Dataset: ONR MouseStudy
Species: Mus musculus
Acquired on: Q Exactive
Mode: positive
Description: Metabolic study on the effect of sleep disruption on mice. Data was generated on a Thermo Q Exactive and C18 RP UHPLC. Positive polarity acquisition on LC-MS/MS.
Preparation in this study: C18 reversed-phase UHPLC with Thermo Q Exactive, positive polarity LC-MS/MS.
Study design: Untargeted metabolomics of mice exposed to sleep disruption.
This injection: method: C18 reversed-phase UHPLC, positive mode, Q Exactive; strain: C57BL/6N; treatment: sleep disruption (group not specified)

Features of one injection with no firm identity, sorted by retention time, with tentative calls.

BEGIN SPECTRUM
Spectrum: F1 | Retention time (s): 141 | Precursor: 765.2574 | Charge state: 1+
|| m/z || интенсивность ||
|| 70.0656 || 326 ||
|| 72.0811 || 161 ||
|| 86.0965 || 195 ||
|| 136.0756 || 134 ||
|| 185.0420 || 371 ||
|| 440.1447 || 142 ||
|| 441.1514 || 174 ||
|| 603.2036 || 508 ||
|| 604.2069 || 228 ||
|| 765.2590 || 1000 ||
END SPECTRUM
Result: Precursor loses C6H10O5 to 603.2036, C12H20O10 to 441.1514. Low-mass fragments fit 86.0965 C5H12N+, 72.0811 C4H10N+, 70.0656 C4H8N+. Often a marker: 86.0965 (leucine or isoleucine immonium), 70.0656 (proline immonium); isomers are possible.

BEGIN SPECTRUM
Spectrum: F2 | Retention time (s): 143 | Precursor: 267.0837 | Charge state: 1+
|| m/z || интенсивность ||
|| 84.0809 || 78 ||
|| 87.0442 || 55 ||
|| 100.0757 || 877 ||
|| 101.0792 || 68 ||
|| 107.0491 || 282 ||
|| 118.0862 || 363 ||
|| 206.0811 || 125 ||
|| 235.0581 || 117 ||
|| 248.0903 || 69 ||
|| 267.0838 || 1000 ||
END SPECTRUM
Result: Best ion formula, uncertain: C11H16NaO6+. A better scan would help confirm this.

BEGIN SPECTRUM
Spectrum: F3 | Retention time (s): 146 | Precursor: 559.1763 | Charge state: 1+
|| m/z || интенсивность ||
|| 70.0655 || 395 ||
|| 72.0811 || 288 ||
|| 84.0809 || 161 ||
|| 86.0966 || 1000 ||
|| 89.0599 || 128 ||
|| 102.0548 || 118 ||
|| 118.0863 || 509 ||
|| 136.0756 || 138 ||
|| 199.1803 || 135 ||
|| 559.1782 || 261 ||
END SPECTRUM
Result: Ranked ion formulas (unconfirmed): C23H31N2O14+ (score 0.59, explains 96%). Under C23H31N2O14+: fragment formulas: 199.1803 C11H23N2O+, 136.0756 C8H10NO+, 118.0863 C5H12NO2+, 102.0548 C4H8NO2+, 89.0599 C4H9O2+, 86.0966 C5H12N+, 84.0809 C5H10N+, 72.0811 C4H10N+, 70.0655 C4H8N+.

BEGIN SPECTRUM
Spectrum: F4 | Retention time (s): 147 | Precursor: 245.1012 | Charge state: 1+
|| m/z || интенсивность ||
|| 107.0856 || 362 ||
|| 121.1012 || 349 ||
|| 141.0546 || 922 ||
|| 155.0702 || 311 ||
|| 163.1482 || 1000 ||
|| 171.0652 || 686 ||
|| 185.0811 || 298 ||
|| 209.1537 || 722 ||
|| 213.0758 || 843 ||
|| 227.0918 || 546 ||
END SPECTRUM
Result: Best ion formula, uncertain: C11H17O6+. Confidence 0.77.
Peak assignments: 107.0856 = C8H11+ loss of C3H6O6 | 121.1012 = C9H13+ loss of C2H4O6 | 141.0546 = C7H9O3+ loss of C4H8O3 | 155.0702 = C8H11O3+ loss of C3H6O3 | 171.0652 = C8H11O4+ loss of C3H6O2 | 185.0811 = C9H13O4+ loss of C2H4O2 | 213.0758 = C10H13O5+ loss of CH4O | 227.0918 = C11H15O5+ loss of H2O

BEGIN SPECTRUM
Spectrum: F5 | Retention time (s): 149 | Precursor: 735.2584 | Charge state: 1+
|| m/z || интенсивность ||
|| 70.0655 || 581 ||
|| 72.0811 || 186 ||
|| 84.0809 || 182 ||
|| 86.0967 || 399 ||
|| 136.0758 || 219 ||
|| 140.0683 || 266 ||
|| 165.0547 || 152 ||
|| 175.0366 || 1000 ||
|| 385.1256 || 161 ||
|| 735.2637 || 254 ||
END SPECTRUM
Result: Low-mass fragments fit 136.0758 C8H10NO+, 86.0967 C5H12N+, 84.0809 C5H10N+, 72.0811 C4H10N+, 70.0655 C4H8N+. Often a marker: 136.0758 (tyrosine immonium), 86.0967 (leucine or isoleucine immonium), 84.0809 (lysine or pipecolate immonium); isomers are possible.

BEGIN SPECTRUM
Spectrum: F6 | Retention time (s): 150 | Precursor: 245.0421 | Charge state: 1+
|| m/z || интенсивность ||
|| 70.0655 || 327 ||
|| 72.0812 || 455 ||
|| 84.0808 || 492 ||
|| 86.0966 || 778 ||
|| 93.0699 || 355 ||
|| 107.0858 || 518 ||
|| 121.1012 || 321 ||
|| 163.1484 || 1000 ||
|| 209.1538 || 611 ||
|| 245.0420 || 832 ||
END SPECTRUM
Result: Low-mass fragments fit 93.0699 C7H9+, 84.0808 C5H10N+, 70.0655 C4H8N+. Often a marker: 84.0808 (lysine or pipecolate immonium), 70.0655 (proline immonium); isomers are possible.

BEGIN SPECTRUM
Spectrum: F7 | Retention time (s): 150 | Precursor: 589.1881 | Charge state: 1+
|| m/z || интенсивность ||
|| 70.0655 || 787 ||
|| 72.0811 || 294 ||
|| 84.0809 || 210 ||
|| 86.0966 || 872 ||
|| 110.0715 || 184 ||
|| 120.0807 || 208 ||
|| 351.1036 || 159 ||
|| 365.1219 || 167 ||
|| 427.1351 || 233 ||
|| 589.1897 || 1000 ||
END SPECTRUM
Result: Precursor loses C6H10O5 to 427.1351. Low-mass fragments fit 120.0807 C8H10N+, 86.0966 C5H12N+, 84.0809 C5H10N+, 72.0811 C4H10N+, 70.0655 C4H8N+. Often a marker: 120.0807 (phenylalanine immonium), 86.0966 (leucine or isoleucine immonium), 84.0809 (lysine or pipecolate immonium); isomers are possible.

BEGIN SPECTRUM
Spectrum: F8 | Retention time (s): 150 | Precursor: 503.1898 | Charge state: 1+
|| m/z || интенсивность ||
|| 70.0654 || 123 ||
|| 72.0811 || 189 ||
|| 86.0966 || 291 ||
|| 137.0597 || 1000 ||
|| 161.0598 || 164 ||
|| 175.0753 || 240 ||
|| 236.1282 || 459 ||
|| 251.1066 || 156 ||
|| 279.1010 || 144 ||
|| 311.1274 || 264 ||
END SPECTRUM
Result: Low-mass fragments fit 86.0966 C5H12N+, 72.0811 C4H10N+, 70.0654 C4H8N+. Often a marker: 86.0966 (leucine or isoleucine immonium); isomers are possible.

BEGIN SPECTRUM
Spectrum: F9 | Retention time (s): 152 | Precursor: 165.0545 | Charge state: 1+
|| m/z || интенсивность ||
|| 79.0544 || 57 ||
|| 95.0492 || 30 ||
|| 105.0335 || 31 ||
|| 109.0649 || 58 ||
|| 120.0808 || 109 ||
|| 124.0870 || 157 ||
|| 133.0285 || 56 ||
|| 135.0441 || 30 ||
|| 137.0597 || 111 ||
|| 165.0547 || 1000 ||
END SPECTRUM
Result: Precursor loses CO to 137.0597, CH4O to 133.0285, C2H4O2 to 105.0335, C3H2O3 to 79.0544. Low-mass fragments fit 109.0649 C7H9O+, 95.0492 C6H7O+, 79.0544 C6H7+.

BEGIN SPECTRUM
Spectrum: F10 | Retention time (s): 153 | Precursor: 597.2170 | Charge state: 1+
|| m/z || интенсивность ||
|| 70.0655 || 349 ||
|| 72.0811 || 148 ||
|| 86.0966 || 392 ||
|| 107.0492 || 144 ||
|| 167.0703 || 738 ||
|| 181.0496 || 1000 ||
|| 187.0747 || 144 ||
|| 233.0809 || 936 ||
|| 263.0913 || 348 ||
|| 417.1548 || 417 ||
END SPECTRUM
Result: Precursor loses C6H12O6 to 417.1548. Low-mass fragments fit 107.0492 C7H7O+, 86.0966 C5H12N+, 72.0811 C4H10N+, 70.0655 C4H8N+. Often a marker: 86.0966 (leucine or isoleucine immonium), 70.0655 (proline immonium); isomers are possible.

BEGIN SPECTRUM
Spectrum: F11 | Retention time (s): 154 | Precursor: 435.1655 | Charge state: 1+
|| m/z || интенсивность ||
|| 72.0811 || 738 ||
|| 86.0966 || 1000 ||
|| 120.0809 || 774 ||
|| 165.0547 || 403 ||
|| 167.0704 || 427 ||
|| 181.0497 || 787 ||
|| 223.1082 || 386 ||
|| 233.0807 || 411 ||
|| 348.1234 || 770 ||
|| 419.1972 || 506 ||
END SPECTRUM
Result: Ranked ion formulas (unconfirmed): C23H23N4O5+ (score 0.61, explains 94%). If right, neutral C23H22N4O5, [M+H]+. Under C23H23N4O5+: fragments: 348.1234 C21H18NO4+, 233.0807 C13H13O4+, 223.1082 C11H15N2O3+, 181.0497 C9H9O4+, 167.0704 C9H11O3+, 165.0547 C9H9O3+, 120.0809 C8H10N+, 86.0966 C5H12N+, 72.0811 C4H10N+.

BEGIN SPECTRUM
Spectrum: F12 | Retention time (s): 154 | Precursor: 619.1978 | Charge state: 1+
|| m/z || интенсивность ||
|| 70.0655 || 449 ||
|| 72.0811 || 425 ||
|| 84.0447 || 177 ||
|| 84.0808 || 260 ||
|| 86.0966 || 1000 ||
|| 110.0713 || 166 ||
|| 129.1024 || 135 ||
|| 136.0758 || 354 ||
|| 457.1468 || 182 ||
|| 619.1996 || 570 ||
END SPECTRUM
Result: Precursor loses C6H10O5 to 457.1468. Low-mass fragments fit 136.0758 C8H10NO+, 129.1024 C6H13N2O+, 110.0713 C5H8N3+, 86.0966 C5H12N+, 84.0808 C5H10N+, 84.0447 C4H6NO+, 72.0811 C4H10N+, 70.0655 C4H8N+. Often a marker: 136.0758 (tyrosine immonium), 110.0713 (histidine immonium), 86.0966 (leucine or isoleucine immonium); isomers are possible.

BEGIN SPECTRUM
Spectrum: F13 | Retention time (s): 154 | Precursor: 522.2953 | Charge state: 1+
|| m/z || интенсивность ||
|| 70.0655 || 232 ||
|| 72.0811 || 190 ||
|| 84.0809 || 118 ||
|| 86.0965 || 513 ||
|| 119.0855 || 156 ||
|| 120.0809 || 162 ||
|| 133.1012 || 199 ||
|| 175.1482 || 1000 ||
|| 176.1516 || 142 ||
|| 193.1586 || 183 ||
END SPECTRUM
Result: Low-mass fragments fit 133.1012 C10H13+, 120.0809 C8H10N+, 119.0855 C9H11+, 86.0965 C5H12N+, 84.0809 C5H10N+, 72.0811 C4H10N+, 70.0655 C4H8N+. Often a marker: 120.0809 (phenylalanine immonium), 86.0965 (leucine or isoleucine immonium), 70.0655 (proline immonium); isomers are possible. Ranked ion formulas (unconfirmed): C30H40N3O5+ (score 0.17, explains 97%).

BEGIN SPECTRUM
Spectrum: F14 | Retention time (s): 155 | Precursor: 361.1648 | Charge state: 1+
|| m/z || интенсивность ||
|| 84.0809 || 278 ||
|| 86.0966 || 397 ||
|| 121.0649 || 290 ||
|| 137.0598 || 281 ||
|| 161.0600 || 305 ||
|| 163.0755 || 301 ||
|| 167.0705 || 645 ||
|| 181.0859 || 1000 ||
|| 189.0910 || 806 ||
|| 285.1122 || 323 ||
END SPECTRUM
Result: The ion at 181.0859 would be the monomer if this is a proton-bound dimer. Low-mass fragments fit 121.0649 C8H9O+, 86.0966 C5H12N+, 84.0809 C5H10N+. Often a marker: 86.0966 (leucine or isoleucine immonium), 84.0809 (lysine or pipecolate immonium); isomers are possible. Ranked ion formulas (unconfirmed): C12H29N2O8S+ (score 0.10, explains 100%).

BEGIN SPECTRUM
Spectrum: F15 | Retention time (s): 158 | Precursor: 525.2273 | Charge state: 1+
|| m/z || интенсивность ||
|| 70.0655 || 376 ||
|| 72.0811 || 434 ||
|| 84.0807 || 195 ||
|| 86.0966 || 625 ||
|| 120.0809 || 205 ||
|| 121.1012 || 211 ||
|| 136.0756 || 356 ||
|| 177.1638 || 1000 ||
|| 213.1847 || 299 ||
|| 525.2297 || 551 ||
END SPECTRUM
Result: Low-mass fragments fit 121.1012 C9H13+, 120.0809 C8H10N+, 86.0966 C5H12N+, 84.0807 C5H10N+, 72.0811 C4H10N+, 70.0655 C4H8N+. Often a marker: 120.0809 (phenylalanine immonium), 86.0966 (leucine or isoleucine immonium), 84.0807 (lysine or pipecolate immonium); isomers are possible. Ranked ion formulas (unconfirmed): C21H37N2O13+ (score 0.38, explains 92%).
